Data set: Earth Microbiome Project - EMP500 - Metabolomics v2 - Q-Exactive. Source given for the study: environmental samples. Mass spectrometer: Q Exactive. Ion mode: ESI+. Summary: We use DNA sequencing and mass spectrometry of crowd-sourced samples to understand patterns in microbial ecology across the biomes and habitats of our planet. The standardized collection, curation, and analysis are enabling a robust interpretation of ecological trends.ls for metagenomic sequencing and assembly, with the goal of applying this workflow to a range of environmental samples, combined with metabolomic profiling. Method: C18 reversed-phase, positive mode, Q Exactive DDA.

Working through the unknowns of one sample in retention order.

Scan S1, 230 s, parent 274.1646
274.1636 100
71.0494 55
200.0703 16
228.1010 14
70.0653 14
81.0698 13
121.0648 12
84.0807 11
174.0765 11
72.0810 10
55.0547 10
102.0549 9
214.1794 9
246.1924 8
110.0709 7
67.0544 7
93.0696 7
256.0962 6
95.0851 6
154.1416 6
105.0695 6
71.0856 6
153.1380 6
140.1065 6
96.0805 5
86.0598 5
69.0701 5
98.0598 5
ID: Best ion formula, uncertain: C13H24NO5+. (p = 0.53)

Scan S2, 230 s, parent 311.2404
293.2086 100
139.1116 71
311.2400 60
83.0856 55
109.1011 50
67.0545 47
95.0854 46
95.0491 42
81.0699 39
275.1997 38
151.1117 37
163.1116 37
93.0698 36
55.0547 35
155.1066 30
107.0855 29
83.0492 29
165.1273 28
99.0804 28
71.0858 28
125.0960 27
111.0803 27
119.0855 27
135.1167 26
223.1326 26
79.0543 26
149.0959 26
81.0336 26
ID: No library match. Formula: undetermined. By mass alone: 151.1117 C10H15O+, 139.1116 C9H15O+, 109.1011 C8H13+, 95.0854 C7H11+, 95.0491 C6H7O+, 83.0856 C6H11+, 81.0699 C6H9+, 67.0545 C5H7+.

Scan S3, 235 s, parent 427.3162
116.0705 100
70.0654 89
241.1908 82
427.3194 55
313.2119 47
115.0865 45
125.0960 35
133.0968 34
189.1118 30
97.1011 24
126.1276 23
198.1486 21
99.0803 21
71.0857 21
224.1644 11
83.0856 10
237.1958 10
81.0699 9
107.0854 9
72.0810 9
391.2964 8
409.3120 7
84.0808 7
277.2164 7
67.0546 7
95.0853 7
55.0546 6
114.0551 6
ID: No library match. Formula candidates: C23H43N2O5+ (score 0.82, explains 100%). By mass alone: 133.0968 C5H13N2O2+, 126.1276 C8H16N+, 125.0960 C8H13O+, 116.0705 C5H10NO2+, 115.0865 C5H11N2O+, 99.0803 C6H11O+, 97.1011 C7H13+, 70.0654 C4H8N+. Possible markers: 70.0654 (proline immonium).

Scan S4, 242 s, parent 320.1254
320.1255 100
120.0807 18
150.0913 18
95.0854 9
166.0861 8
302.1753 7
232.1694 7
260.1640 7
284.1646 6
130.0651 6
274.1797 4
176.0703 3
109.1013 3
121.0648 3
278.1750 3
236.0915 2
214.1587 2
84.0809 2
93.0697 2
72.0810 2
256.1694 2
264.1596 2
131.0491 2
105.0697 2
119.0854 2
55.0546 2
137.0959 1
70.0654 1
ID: Ion C18H19NNaO3+, likely [M+Na]+ of C18H19NO3; structure open. This ion alone may not settle the call. (p = 0.86)

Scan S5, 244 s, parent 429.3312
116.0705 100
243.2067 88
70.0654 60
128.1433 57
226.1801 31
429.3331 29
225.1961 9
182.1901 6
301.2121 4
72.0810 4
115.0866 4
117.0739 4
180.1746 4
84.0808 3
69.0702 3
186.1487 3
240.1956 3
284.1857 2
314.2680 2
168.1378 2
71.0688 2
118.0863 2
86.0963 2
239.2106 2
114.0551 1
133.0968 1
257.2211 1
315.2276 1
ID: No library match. Formula candidates: C23H45N2O5+ (score 0.33, explains 95%). By mass alone: 128.1433 C8H18N+, 116.0705 C5H10NO2+, 70.0654 C4H8N+. Possible markers: 70.0654 (proline immonium).

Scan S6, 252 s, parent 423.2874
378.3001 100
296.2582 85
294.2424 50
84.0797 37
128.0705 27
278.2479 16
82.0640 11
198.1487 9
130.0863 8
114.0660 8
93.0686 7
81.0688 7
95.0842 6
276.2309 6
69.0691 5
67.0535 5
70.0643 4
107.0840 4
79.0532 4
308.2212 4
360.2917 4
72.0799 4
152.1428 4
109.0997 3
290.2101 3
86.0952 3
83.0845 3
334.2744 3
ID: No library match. Formula: undetermined. By mass alone: 130.0863 C6H12NO2+, 128.0705 C6H10NO2+, 114.0660 C4H8N3O+.

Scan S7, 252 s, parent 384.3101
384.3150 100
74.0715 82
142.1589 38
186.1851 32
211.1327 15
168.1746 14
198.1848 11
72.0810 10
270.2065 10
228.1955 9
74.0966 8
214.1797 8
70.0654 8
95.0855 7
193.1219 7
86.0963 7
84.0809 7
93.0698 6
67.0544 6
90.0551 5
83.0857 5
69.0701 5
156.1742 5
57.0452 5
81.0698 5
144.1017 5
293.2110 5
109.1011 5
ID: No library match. Formula: undetermined. By mass alone: 168.1746 C11H22N+, 142.1589 C9H20N+, 95.0855 C7H11+, 86.0963 C5H12N+, 74.0966 C4H12N+, 74.0715 C2H8N3+, 72.0810 C4H10N+, 70.0654 C4H8N+.

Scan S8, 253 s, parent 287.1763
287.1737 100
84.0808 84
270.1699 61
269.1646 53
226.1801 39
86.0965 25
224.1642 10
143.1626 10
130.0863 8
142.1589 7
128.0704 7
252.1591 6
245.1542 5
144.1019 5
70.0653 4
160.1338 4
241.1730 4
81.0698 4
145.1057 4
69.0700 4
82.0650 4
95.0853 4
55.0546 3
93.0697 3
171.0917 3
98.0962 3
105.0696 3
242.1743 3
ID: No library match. Formula: undetermined. Precursor loses H2O to 269.1646. By mass alone: 130.0863 C6H12NO2+, 128.0704 C6H10NO2+, 86.0965 C5H12N+, 84.0808 C5H10N+, 70.0653 C4H8N+. Possible markers: 86.0965 (leucine or isoleucine immonium), 84.0808 (lysine or pipecolate immonium).
